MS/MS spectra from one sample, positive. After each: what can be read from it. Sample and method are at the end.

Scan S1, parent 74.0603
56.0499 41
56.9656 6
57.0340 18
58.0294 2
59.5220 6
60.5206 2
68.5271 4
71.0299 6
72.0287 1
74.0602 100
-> Likely formula C3H7NO ([M+H]+, ion C3H8NO+). It comes off at 112 s.
Peak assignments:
  56.0499: C3H6N+ loss of H2O
  57.0340: C3H5O+ loss of NH3
  58.0294: C2H4NO+ loss of CH4
  74.0602: precursor
Chance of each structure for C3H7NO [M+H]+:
  Aminoacetone, CC(=O)CN (0.27)
  Propanamide, CCC(N)=O (0.04)
  3-Aminopropanal, NCCC=O (0.03)
  not listed (0.66)

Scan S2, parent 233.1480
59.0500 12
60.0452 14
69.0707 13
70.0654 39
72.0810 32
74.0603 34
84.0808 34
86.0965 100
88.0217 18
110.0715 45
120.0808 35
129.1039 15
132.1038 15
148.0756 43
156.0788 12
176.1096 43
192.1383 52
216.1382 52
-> Likely formula C10H20N2O4 ([M+H]+, ion C10H21N2O4+). Class: Carboxylic acids and derivatives. A better scan would help confirm this. It comes off at 112 s.
Peak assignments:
  59.0500: C3H7O+ loss of C7H14N2O3
  60.0452: C2H6NO+ loss of C8H15NO3
  69.0707: C5H9+ loss of C5H12N2O4
  70.0654: C4H8N+ loss of C6H13NO4
  72.0810: C4H10N+ loss of C6H11NO4
  74.0603: C3H8NO+ loss of C7H13NO3
  84.0808: C5H10N+ loss of C5H11NO4
  86.0965: C5H12N+ loss of C5H9NO4
  120.0808: C8H10N+ loss of C2H11NO4
  148.0756: C9H10NO+ loss of CH11NO3
Chance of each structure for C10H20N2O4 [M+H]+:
  Threonylleucine, CC(C)CC(NC(=O)C(N)C(C)O)C(=O)O (0.15)
  Thr-Ile, CCC(C)C(NC(=O)C(N)C(C)O)C(=O)O (0.08)
  not listed (0.77)

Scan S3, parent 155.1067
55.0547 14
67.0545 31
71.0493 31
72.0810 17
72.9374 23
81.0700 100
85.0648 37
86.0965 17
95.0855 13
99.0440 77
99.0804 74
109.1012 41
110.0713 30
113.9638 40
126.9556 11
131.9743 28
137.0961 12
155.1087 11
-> Precursor loses H2O to 137.0961, CH2O2 to 109.1012, C4H8 to 99.0440, C2H4O2 to 95.0855. Fragments with one fitting formula: 109.1012 C8H13+, 95.0855 C7H11+, 86.0965 C5H12N+, 81.0700 C6H9+, 67.0545 C5H7+, 55.0547 C4H7+. No confident formula. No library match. It comes off at 113 s.

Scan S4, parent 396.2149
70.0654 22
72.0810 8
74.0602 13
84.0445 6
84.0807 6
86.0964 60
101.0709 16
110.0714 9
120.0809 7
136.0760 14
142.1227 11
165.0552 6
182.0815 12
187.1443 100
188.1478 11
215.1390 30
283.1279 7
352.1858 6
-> Likely formula C19H29N3O6 ([M+H]+, ion C19H30N3O6+). Class: Polypeptides. It comes off at 114 s.
Peak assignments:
  70.0654: C4H8N+
  72.0810: C4H10N+
  74.0602: C3H8NO+
  84.0445: C4H6NO+
  84.0807: C5H10N+
  86.0964: C5H12N+
  101.0709: C4H9N2O+
  110.0714: C5H8N3+
  120.0809: C8H10N+
  136.0760: C8H10NO+
  142.1227: C8H16NO+
  165.0552: C9H9O3+
  182.0815: C9H12NO3+
  187.1443: C9H19N2O2+
  215.1390: C10H19N2O3+ loss of C9H11NO3
  283.1279: C13H19N2O5+ loss of C6H11NO
  352.1858: C17H26N3O5+ loss of C2H4O
Chance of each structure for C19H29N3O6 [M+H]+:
  Thr-Leu-Tyr, CC(C)CC(NC(=O)C(N)C(C)O)C(=O)NC(Cc1ccc(O)cc1)C(=O)O (0.27)
  Thr-Ile-Tyr, CCC(C)C(NC(=O)C(N)C(C)O)C(=O)NC(Cc1ccc(O)cc1)C(=O)O (0.11)
  not listed (0.62)

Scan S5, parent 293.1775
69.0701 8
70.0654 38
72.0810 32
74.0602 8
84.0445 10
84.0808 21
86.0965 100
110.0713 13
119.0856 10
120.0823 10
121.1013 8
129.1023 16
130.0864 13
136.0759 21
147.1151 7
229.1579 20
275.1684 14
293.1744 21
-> Ranked ion formulas (unconfirmed): C17H26ClN2+ 0.95. Top candidate: [M+H]+ of C17H25ClN2. If C17H26ClN2+: fragment formulas: 121.1013 C9H13+, 119.0856 C9H11+, 86.0965 C5H12N+, 84.0808 C5H10N+, 72.0810 C4H10N+, 70.0654 C4H8N+, 69.0701 C5H9+. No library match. It comes off at 114 s.

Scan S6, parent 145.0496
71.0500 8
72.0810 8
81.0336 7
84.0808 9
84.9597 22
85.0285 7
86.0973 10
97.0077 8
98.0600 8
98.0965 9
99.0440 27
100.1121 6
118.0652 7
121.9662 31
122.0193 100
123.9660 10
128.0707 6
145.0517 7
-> Precursor loses CH2O2 to 99.0440. Fragments with one fitting formula: 85.0285 C4H5O2+, 71.0500 C4H7O+. No confident formula. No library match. It comes off at 115 s.

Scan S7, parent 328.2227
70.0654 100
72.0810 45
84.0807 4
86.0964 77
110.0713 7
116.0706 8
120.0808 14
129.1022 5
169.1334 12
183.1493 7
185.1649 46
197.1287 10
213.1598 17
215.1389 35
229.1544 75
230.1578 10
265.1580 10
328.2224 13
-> Likely formula C16H29N3O4 ([M+H]+, ion C16H30N3O4+). It comes off at 116 s.
Peak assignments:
  70.0654: C4H8N+
  72.0810: C4H10N+
  84.0807: C5H10N+
  86.0964: C5H12N+
  110.0713: C5H8N3+
  116.0706: C5H10NO2+
  120.0808: C8H10N+
  129.1022: C6H13N2O+ loss of C10H17NO3
  169.1334: C9H17N2O+ loss of C7H13NO3
  183.1493: C10H19N2O+ loss of C6H11NO3
  185.1649: C10H21N2O+ loss of C6H9NO3
  197.1287: C10H17N2O2+ loss of C6H13NO2
  213.1598: C11H21N2O2+ loss of C5H9NO2
  215.1389: C10H19N2O3+ loss of C6H11NO
  229.1544: C11H21N2O3+ loss of C5H9NO
  328.2224: precursor
Chance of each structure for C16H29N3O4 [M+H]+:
  Diprotin B, CC(C)CC(NC(=O)C1CCCN1C(=O)C(N)C(C)C)C(=O)O (0.18)
  CCC(C)C(NC(=O)C1CCCN1C(=O)C(N)C(C)C)C(=O)O (0.13)
  not listed (0.69)

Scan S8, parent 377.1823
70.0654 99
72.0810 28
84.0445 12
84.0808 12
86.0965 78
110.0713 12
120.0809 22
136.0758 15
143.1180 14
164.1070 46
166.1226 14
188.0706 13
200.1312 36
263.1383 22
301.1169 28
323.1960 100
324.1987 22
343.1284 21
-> Likely formula C15H28N4O5S ([M+H]+, ion C15H29N4O5S+). A better scan would help confirm this. It comes off at 117 s.
Peak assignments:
  70.0654: C4H8N+
  72.0810: C4H10N+
  84.0445: C4H6NO+
  84.0808: C5H10N+
  86.0965: C5H12N+
  110.0713: C5H8N3+
  120.0809: C8H10N+
  136.0758: C8H10NO+
  143.1180: C7H15N2O+
  164.1070: C10H14NO+
  166.1226: C10H16NO+
  188.0706: C11H10NO2+ loss of C4H19N3O3S
  200.1312: C13H16N2+•
  263.1383: C14H19N2O3+ loss of CH10N2O2S

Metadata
Species: Mus musculus
Acquired on: Q-Exactive
Preparation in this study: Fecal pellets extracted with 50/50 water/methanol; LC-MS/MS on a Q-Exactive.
Dose: 6 weeks
Setting: On counter
Treatment: room air control
Time: collection 12
Extract: 50/50 water/methanol
Genotype: LDLR knockout
Cage: 7
Latitude and longitude as deposited: 32.84 N, 117.26 W
Medium: high-fat diet
Material: feces
Data set: Mouse Fecal Metabolites
Tags: Mouse, Fecal, Feces
